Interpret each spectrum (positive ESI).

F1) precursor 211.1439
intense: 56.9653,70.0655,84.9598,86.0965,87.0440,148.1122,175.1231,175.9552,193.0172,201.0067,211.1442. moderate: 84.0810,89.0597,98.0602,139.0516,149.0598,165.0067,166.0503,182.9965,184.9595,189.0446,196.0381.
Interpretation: Ion formula C11H19N2O2+; adduct and structure open. RT = 55 s

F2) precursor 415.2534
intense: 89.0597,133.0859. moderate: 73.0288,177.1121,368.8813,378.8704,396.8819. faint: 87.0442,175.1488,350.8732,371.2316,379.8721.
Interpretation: [M+H]+ of C18H38O10; probably Nonaethylene glycol, OCCOCCOCCOCCOCCOCCOCCOCCOCCO or a near isomer. Confidence 0.78. RT = 56 s.
Peak formulas, by exact mass: 73.0288 = C3H5O2+ | 87.0442 = C4H7O2+ | 89.0597 = C4H9O2+ | 177.1121 = C8H17O4+
Structure candidates for C18H38O10 [M+H]+, most likely first: Nonaethylene glycol, OCCOCCOCCOCCOCCOCCOCCOCCOCCO: 0.43 | not listed: 0.57

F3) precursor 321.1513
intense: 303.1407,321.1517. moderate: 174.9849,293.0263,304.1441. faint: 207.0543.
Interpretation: Ion formula probably C12H26NaO8+. This scan alone may not settle the call. Confidence 0.77. RT = 56 s.
Peak formulas, by exact mass: 303.1407 = C12H24NaO7+ (H2O lost) | 321.1517 = C12H26NaO8+ precursor

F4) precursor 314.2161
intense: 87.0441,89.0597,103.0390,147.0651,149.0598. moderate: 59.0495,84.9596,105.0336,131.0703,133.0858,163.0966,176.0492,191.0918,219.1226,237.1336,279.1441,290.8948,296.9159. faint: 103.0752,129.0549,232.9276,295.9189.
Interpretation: Probably not a sample metabolite as such: magnesium adduct ion, MgC13H30N4O3+. Confidence 0.52. RT = 56 s

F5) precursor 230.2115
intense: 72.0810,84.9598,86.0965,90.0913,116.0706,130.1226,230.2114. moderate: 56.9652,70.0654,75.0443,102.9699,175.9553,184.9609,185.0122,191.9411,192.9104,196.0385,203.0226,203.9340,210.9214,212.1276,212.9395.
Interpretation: C13H28NO2+; most likely C13H27NO2 as [M+H]+. No structure assigned. RT = 57 s

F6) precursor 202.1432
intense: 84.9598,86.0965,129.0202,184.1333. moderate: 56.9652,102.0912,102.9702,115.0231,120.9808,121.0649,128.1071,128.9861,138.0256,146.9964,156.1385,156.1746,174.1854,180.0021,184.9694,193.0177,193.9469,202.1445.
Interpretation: C10H20NO3+; most likely C10H19NO3 as [M+H]+. No structure assigned. Some main peaks are unassigned, so the spectrum may be mixed. RT = 57 s

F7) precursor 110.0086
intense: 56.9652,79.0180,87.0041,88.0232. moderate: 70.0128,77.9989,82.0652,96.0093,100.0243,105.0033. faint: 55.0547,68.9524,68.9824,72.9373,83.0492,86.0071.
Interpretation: Probably not a sample metabolite as such: magnesium adduct ion, MgC3H4NO2+. This scan alone may not settle the call. Confidence 0.92. RT = 58 s

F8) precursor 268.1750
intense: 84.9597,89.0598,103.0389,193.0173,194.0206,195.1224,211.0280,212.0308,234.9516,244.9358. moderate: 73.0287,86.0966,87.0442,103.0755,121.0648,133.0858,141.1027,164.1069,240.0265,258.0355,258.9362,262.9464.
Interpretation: Ion formula probably C11H26NO6+. This spectrum alone may not be enough to confirm it. Some main peaks are unassigned, so the spectrum may be mixed. RT = 58 s

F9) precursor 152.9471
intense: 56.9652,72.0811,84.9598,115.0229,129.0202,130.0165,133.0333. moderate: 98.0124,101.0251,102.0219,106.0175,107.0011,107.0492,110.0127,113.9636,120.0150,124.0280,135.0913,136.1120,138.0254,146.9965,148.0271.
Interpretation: No annotation. RT = 59 s

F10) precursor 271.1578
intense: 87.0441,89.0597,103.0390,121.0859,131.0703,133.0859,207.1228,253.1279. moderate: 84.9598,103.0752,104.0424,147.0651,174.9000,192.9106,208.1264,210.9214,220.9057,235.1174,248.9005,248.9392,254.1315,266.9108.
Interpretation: By mass alone: 121.0859 C5H13O3+. RT = 59 s

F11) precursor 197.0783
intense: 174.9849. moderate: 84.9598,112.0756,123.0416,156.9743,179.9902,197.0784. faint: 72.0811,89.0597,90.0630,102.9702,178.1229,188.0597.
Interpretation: Ion formula probably C8H14NaO4+. This spectrum alone may not be enough to confirm it. Some main peaks are unassigned, so the spectrum may be mixed. RT = 59 s

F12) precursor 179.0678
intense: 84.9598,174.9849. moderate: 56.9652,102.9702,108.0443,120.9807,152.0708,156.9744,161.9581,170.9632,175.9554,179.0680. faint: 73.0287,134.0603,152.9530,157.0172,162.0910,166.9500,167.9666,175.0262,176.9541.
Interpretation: Ion formula probably C8H12NaO3+. This ion alone may not settle the call. Some main peaks are unassigned, so the spectrum may be mixed. RT = 59 s

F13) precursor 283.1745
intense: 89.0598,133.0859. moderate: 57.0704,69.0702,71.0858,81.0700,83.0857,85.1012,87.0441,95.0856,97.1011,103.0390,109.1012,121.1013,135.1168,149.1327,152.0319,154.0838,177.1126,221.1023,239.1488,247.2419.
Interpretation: [M+H]+ of C12H26O7, probably Hexaethylene glycol, OCCOCCOCCOCCOCCOCCO. Confidence 0.77. RT = 60 s.
Peak formulas, by exact mass: 57.0704 = C4H9+ | 69.0702 = C5H9+ | 71.0858 = C5H11+ | 81.0700 = C6H9+ | 83.0857 = C6H11+ | 85.1012 = C6H13+ (C6H14O7 lost) | 87.0441 = C4H7O2+ (C8H20O5 lost) | 89.0598 = C4H9O2+ from *CCOCCO | 95.0856 = C7H11+ (C5H16O7 lost) | 97.1011 = C7H13+ (C5H14O7 lost) | 103.0390 = C4H7O3+ (C8H20O4 lost) | 109.1012 = C8H13+ (C4H14O7 lost) | 121.1013 = C9H13+ (C3H14O7 lost) | 135.1168 = C10H15+ (C2H12O7 lost) | 149.1327 = C11H17+ (CH10O7 lost) | 177.1126 = C8H17O4+ from *CCOCCOCCOCCO | 221.1023 = C9H17O6+ (C3H10O lost) | 239.1488 = C10H23O6+ (C2H4O lost)
Structure candidates for C12H26O7 [M+H]+, most likely first: Hexaethylene glycol, OCCOCCOCCOCCOCCOCCO: 0.77 | not listed: 0.23

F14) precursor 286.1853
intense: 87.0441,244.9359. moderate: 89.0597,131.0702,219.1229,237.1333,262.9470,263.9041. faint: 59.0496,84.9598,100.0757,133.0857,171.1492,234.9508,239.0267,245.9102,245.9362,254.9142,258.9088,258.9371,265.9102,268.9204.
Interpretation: Ion formula probably C11H28NO7+. Confidence 0.69. RT = 61 s.
Peak formulas, by exact mass: 87.0441 = C4H7O2+ (C7H21NO5 lost) | 89.0597 = C4H9O2+ (C7H19NO5 lost) | 131.0702 = C6H11O3+ (C5H17NO4 lost) | 219.1229 = C10H19O5+ (CH9NO2 lost) | 237.1333 = C10H21O6+ (CH7NO lost)
Structure candidates for C11H24O7 [M+NH4]+, most likely first: COC(O)COCCOCCOCCOCCO: 0.47 | not listed: 0.53

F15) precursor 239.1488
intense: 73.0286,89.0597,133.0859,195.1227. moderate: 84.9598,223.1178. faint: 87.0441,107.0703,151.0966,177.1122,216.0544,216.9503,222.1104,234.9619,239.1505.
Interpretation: [M+H]+ of C10H22O6, probably pentaethylene glycol, OCCOCCOCCOCCOCCO. Confidence 0.87. RT = 61 s.
Peak formulas, by exact mass: 73.0286 = C3H5O2+ (C7H18O4 lost) | 89.0597 = C4H9O2+ from *CCOCCO | 107.0703 = C4H11O3+ from *OCCOCCO | 151.0966 = C6H15O4+ from *OCCOCCOCCO | 177.1122 = C8H17O4+ from *CCOCCOCCOCCO | 195.1227 = C8H19O5+ (C2H4O lost) | 223.1178 = C9H19O6+ (CH4 lost) | 239.1505 = C10H23O6+ precursor
Structure candidates for C10H22O6 [M+H]+, most likely first: pentaethylene glycol, OCCOCCOCCOCCOCCO: 0.87 | not listed: 0.13

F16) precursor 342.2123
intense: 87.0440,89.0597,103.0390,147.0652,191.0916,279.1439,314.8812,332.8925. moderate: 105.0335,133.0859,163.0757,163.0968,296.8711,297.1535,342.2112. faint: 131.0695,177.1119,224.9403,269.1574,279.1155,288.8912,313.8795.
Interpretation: C14H32NO8+; most likely C14H28O8 as [M+NH4]+. No structure assigned. Confidence 0.89. RT = 62 s.
Peak formulas, by exact mass: 87.0440 = C4H7O2+ | 89.0597 = C4H9O2+ | 103.0390 = C4H7O3+ | 105.0335 = C7H5O+ | 131.0695 = C6H11O3+ | 147.0652 = C6H11O4+ (C8H21NO4 lost) | 163.0757 = C10H11O2+ (C4H21NO6 lost) | 163.0968 = C7H15O4+ (C7H17NO4 lost) | 279.1439 = C12H23O7+ (C2H9NO lost) | 297.1535 = C12H25O8+ (C2H7N lost) | 342.2112 = C14H32NO8+ precursor
Structure candidates for C14H28O8 [M+NH4]+, most likely first: CCOC(=O)COCCOCCOCCOCCOCCO: 0.07 | CCOC(COCCOCCOCCOCC(=O)O)OCC (in silico): 0.05 | not listed: 0.88

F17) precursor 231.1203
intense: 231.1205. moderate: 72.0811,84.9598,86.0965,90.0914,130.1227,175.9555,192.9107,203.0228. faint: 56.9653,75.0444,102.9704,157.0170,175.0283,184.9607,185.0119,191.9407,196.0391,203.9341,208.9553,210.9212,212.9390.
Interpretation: By mass alone: 90.0914 C4H12NO+, 86.0965 C5H12N+, 75.0444 C3H7O2+, 72.0811 C4H10N+. RT = 62 s

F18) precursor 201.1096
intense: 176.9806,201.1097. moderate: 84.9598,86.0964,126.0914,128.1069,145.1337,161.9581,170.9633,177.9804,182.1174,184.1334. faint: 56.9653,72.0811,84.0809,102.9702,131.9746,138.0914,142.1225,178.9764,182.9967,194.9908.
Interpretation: By mass alone: 128.1069 C7H14NO+, 126.0914 C7H12NO+, 84.0809 C5H10N+, 72.0811 C4H10N+. RT = 63 s

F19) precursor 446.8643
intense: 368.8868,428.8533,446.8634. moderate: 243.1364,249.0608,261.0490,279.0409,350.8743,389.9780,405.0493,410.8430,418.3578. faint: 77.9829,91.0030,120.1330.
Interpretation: Likely inorganic or metal-containing ion. Confidence 0.80. RT = 64 s

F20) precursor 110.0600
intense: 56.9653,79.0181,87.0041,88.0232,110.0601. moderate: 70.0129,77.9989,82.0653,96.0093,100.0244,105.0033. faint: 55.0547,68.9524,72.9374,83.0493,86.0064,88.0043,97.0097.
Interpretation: Ion formula probably C6H8NO+. This scan alone may not settle the call. Some main peaks are unassigned, so the spectrum may be mixed. RT = 65 s

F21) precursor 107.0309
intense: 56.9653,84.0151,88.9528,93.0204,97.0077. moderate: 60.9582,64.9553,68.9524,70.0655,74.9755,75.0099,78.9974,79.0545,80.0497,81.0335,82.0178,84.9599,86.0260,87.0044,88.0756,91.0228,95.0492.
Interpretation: Not annotated. RT = 65 s

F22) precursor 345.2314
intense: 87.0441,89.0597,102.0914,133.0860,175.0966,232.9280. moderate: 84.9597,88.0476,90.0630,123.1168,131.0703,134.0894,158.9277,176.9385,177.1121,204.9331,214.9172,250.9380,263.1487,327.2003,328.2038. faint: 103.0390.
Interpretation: Ion formula C14H34NO8+; adduct and structure open. Class: Organooxygen compounds. What was isolated is the M+1 isotope of that ion. Confidence 0.98. RT = 66 s

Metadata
Organism: Homo sapiens
Instrument: Q Exactive
Study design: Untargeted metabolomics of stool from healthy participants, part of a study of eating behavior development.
This injection: clinical group: healthy; extract: ethanol-water (9:1); material: stool; method: C18 RP-UHPLC, Q Exactive, positive mode
Project: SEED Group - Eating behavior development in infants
Tags: Metabolomics
Repository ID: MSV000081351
